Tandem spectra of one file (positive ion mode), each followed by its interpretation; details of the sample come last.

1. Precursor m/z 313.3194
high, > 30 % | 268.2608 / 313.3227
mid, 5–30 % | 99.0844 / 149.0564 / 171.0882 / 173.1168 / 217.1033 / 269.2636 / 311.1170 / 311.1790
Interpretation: Tentative composition C19H41N2O+. This scan alone may not settle the call. RT = 5.4 min

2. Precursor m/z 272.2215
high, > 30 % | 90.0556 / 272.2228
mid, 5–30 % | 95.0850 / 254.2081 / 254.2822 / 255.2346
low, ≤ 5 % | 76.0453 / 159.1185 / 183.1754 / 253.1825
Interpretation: Ion C15H30NO3+, likely [M+H]+ of C15H29NO3; structure open. This scan alone may not settle the call. RT = 5.7 min.
Possible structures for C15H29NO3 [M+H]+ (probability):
N-Dodecanoyl-N-methylglycine, CCCCCCCCCCCC(=O)N(C)CC(=O)O: 0.08
2-(dodecanoylamino)propanoic acid, CCCCCCCCCCCC(=O)NC(C)C(=O)O: 0.05
other: 0.87

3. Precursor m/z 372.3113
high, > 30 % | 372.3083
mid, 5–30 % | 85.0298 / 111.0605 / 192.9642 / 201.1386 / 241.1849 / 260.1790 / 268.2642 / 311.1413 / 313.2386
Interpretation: Ion formula C21H42NO4+; adduct and structure open. This scan alone may not settle the call. RT = 5.5 min

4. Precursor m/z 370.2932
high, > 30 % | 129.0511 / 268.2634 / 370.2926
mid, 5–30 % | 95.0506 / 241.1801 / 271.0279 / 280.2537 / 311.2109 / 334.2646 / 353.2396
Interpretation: Tentative composition C21H40NO4+. This scan alone may not settle the call. Some main peaks are unassigned, so the spectrum may be mixed. RT = 5.4 min

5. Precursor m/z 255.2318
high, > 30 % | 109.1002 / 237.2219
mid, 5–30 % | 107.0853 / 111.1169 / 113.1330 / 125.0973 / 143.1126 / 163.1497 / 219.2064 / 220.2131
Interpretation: Assigned ions: 237.2219 C16H29O+, 109.1002 C8H13+. Ion C16H31O2+, likely [M+H]+ of C16H30O2; structure open. RT = 5.7 min

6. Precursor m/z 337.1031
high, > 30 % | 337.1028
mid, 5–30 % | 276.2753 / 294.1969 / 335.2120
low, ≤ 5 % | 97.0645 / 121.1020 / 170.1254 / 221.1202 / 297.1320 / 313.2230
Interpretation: Tentative composition C18H18NaO5+. Another ion of the same compound would help confirm this. RT = 5.7 min

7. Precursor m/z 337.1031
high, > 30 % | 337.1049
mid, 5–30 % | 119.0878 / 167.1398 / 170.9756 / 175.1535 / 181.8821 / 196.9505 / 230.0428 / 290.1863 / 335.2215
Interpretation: Ion formula C18H18NaO5+; adduct and structure open. Another ion of the same compound would help confirm this. RT = 5.6 min

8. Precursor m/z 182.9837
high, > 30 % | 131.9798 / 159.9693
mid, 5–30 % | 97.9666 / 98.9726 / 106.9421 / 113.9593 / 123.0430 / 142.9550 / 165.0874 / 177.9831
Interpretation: Likely inorganic or metal-containing ion. This scan alone may not settle the call. RT = 5.6 min

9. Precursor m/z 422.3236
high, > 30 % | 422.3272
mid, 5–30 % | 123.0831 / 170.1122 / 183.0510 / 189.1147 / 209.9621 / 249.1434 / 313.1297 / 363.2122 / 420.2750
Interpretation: Ion formula C25H44NO4+; adduct and structure open. This scan alone may not settle the call. Some main peaks are unassigned, so the spectrum may be mixed. RT = 5.6 min

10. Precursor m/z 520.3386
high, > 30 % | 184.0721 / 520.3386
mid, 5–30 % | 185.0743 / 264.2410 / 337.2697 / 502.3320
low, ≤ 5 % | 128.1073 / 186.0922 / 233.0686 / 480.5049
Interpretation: Fragment formulas: 502.3320 C26H49NO6P+, 186.0922 C12H12NO+, 184.0721 C5H15NO4P+, 128.1073 C7H14NO+. Tentatively the lipid LPC 18:2 (C26H50NO7P, [M+H]+). RT = 5.6 min

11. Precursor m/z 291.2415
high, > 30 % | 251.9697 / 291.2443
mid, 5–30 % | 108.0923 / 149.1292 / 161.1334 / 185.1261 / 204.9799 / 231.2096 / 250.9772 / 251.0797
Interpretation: Ion formula C18H31N2O+; adduct and structure open. This scan alone may not settle the call. RT = 5.7 min

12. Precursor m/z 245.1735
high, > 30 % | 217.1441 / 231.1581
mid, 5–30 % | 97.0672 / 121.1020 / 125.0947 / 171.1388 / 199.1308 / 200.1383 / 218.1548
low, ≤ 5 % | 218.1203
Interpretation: Assigned ions: 231.1581 C12H23O4+, 217.1441 C11H21O4+, 171.1388 C10H19O2+, 125.0947 C8H13O+, 121.1020 C9H13+. Ion C13H25O4+, likely [M+H]+ of C13H24O4; structure open. RT = 5.7 min

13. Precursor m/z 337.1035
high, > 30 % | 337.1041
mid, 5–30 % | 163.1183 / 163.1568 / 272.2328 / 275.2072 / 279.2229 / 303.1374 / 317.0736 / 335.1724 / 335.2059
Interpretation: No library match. No confident formula. RT = 5.7 min

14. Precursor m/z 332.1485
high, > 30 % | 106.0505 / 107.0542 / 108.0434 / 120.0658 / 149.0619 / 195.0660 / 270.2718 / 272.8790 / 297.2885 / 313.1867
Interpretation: Main product ions: 195.0660 C10H11O4+, 120.0658 C4H10NO3+, 108.0434 C6H6NO+, 106.0505 C3H8NO3+. Tentative composition C18H22NO5+. RT = 5.5 min

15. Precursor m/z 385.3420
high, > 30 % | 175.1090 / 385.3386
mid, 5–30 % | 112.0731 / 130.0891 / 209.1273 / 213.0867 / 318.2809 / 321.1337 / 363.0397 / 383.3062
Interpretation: Tentative composition C22H45N2O3+. This scan alone may not settle the call. RT = 5.8 min

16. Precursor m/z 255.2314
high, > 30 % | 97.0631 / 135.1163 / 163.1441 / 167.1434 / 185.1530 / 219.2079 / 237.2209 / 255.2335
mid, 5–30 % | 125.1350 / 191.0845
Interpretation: Peaks explained: 237.2209 C16H29O+, 185.1530 C11H21O2+, 167.1434 C11H19O+, 135.1163 C10H15+. Ion formula C16H31O2+; adduct and structure open. RT = 5.8 min

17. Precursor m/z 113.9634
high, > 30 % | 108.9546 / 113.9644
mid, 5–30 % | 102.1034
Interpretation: Likely inorganic or metal-containing ion. This scan alone may not settle the call. RT = 5.4 min

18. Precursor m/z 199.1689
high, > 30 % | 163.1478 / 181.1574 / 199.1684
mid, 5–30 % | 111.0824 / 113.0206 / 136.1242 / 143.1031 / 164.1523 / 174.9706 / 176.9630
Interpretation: [M+H]+ of C12H22O2; a weak lead is gamma-Dodecalactone, CCCCCCCCC1CCC(=O)O1 or something close to it. Class: Lactones. This scan alone may not settle the call. RT = 5.8 min.
Possible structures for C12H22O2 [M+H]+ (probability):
5-Dodecanolide, CCCCCCCC1CCCC(=O)O1: 0.30
gamma-Dodecalactone, CCCCCCCCC1CCC(=O)O1: 0.08
7-Hexyloxepan-2-one, CCCCCCC1CCCCC(=O)O1: 0.08
other: 0.54

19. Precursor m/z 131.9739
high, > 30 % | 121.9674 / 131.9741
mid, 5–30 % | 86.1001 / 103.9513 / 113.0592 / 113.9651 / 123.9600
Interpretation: Likely inorganic or metal-containing ion. RT = 5.6 min

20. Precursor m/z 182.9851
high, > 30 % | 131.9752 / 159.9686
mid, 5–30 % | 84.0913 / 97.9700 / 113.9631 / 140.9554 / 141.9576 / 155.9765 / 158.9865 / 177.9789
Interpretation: Likely inorganic or metal-containing ion. RT = 5.5 min

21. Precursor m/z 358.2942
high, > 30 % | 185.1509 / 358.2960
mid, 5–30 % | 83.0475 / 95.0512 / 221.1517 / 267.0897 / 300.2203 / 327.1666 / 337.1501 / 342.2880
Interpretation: Ion formula C20H40NO4+; adduct and structure open. This scan alone may not settle the call. Some main peaks are unassigned, so the spectrum may be mixed. RT = 5.3 min

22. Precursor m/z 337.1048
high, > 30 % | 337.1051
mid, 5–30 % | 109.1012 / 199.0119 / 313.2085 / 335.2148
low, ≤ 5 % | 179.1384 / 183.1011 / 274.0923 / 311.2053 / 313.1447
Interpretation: Ion formula C18H18NaO5+; adduct and structure open. Another ion of the same compound would help confirm this. RT = 5.5 min

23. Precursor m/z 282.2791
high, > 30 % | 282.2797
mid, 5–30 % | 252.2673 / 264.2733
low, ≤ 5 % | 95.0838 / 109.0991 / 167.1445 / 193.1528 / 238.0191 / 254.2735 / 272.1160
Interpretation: Ion formula C18H36NO+; adduct and structure open. RT = 5.5 min

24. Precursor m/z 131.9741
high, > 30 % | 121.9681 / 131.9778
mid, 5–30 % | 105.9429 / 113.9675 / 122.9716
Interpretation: Likely inorganic or metal-containing ion. RT = 5.6 min

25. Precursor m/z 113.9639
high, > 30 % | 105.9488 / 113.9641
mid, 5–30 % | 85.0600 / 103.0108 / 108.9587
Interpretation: Likely inorganic or metal-containing ion. This scan alone may not settle the call. RT = 5.5 min

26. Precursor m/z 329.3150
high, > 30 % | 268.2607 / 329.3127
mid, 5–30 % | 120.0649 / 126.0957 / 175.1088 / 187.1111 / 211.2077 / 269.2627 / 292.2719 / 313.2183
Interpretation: Ion formula C19H41N2O2+; adduct and structure open. This scan alone may not settle the call. RT = 5.4 min

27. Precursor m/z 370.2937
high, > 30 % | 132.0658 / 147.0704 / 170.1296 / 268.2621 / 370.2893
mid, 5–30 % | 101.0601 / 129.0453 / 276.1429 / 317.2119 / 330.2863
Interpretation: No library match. No confident formula. By mass alone: 132.0658 C5H10NO3+. RT = 5.4 min

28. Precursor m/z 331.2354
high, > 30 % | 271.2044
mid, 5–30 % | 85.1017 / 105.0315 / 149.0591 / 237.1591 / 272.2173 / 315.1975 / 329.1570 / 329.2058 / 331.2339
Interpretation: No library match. Tentative formulas, best first: C20H31N2O2+ (37% of fragment height). By mass alone: 85.1017 C6H13+. RT = 5.7 min

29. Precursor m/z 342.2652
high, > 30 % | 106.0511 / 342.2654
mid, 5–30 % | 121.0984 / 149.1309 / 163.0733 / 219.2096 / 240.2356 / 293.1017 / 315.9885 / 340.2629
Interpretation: Ion formula C19H36NO4+; adduct and structure open. This scan alone may not settle the call. RT = 5.5 min

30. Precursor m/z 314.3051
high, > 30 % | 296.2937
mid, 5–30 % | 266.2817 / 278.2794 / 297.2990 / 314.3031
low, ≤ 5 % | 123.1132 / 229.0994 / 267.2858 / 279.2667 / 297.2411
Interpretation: Tentative composition C19H40NO2+. This scan alone may not settle the call. RT = 5.8 min

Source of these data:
Sample origin: Homo sapiens
Instrument: maXis
Preparation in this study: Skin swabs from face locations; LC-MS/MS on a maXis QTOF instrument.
Material: facial skin swab
Time: day 14, 88 hours after use
Treatment: Colgate facial cleanser
Dataset: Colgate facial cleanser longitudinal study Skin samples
Keywords: Facial cleanser, skin, temporal
Repository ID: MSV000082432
